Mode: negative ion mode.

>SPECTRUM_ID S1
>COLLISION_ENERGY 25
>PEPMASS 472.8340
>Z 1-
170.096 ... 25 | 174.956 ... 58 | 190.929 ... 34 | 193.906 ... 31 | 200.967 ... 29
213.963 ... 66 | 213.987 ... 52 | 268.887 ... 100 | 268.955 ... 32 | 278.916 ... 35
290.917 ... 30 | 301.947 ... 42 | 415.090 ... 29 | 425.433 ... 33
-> Reads as inorganic or metal-containing ion. Retention time: 4.9 min.

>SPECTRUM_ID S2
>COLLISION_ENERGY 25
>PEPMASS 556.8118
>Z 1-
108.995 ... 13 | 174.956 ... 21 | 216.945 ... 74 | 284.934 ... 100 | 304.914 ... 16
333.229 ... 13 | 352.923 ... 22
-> Reads as inorganic or metal-containing ion. The spectrum may be mixed. Retention time: 5.2 min.

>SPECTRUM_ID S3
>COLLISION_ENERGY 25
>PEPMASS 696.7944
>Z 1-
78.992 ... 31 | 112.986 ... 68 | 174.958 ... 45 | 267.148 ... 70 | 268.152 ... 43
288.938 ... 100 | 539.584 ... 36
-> Reads as inorganic or metal-containing ion. Retention time: 5.4 min.

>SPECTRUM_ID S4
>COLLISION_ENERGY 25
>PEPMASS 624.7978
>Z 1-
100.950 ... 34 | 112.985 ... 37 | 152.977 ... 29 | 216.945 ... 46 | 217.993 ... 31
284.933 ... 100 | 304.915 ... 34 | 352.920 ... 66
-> Reads as inorganic or metal-containing ion. The spectrum may be mixed. Retention time: 5.4 min.

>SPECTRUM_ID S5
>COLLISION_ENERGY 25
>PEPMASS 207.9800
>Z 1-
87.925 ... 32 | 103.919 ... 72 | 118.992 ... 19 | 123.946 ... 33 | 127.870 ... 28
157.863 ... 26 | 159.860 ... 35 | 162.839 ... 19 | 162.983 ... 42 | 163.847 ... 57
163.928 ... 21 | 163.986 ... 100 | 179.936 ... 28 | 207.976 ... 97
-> Reads as inorganic or metal-containing ion. Retention time: 5.6 min.

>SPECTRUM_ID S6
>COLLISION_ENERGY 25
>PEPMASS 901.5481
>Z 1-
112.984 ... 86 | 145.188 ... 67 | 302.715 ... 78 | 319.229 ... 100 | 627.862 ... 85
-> A weak lead: PI 38:4;O, C47H83O14P, [M-H]-. Much of the strong signal is not assigned to this ion. Retention time: 5.7 min.

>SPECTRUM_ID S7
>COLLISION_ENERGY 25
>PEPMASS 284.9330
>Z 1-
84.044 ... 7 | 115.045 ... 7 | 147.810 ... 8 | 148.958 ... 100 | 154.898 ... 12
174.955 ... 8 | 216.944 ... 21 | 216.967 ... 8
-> Reads as inorganic or metal-containing ion. Retention time: 5.7 min.

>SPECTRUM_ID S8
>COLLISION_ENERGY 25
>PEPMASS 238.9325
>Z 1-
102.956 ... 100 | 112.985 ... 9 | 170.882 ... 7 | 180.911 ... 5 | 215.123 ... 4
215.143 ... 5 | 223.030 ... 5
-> Reads as inorganic or metal-containing ion. Retention time: 5.9 min.

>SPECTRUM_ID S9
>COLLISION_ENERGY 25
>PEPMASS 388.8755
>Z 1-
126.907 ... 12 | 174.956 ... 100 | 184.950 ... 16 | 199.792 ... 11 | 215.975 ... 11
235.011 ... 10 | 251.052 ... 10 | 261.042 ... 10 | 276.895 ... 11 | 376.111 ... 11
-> Reads as inorganic or metal-containing ion. Retention time: 6.1 min.

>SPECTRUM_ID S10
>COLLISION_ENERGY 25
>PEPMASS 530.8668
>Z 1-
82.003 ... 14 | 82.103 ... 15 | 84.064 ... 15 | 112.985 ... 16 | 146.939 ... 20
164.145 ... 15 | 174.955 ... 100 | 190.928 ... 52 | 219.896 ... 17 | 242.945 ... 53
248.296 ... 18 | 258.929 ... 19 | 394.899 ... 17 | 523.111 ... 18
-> Reads as inorganic or metal-containing ion. Retention time: 6.1 min.

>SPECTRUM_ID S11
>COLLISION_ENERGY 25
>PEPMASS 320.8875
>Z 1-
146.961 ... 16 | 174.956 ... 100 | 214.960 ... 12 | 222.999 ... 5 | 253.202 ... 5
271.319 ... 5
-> Reads as inorganic or metal-containing ion. Retention time: 6.6 min.

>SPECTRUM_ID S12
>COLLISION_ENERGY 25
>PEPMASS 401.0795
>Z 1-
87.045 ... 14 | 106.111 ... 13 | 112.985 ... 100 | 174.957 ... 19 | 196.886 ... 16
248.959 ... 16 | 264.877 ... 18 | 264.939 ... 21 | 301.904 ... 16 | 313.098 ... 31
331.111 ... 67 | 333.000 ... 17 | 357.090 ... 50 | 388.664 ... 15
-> Mass differences fit CO2 to 357.090. The spectrum may be mixed. Retention time: 6.6 min.

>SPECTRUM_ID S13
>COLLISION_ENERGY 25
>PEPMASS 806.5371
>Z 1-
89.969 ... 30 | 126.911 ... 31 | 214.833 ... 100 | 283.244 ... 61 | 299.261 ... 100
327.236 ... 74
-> Ion formula probably C45H77NO9P-. Retention time: 6.7 min.

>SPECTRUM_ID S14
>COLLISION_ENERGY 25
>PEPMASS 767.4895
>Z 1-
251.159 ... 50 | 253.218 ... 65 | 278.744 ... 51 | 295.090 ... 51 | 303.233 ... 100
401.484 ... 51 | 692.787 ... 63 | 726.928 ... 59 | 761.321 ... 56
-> Ion formula probably C42H72O10P-. Much of the strong signal is not assigned to this ion. Retention time: 6.7 min.

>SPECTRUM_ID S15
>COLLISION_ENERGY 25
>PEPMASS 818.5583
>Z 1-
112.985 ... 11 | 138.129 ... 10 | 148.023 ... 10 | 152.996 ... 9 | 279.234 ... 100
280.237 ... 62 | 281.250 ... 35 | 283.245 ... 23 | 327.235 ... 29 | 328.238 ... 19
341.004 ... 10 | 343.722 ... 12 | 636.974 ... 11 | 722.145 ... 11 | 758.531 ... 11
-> Ion formula probably C43H81NO11P-. This scan alone may not settle the call. The spectrum may be mixed. Retention time: 6.7 min.

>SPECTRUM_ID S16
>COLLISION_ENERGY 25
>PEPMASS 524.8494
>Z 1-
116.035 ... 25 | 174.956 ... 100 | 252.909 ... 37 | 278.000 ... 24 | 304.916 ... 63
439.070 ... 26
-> Reads as inorganic or metal-containing ion. This scan alone may not settle the call. Retention time: 6.8 min.

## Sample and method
Sample origin: Homo sapiens
Instrument: ABI Sciex 6600 TripleTOF
Sample: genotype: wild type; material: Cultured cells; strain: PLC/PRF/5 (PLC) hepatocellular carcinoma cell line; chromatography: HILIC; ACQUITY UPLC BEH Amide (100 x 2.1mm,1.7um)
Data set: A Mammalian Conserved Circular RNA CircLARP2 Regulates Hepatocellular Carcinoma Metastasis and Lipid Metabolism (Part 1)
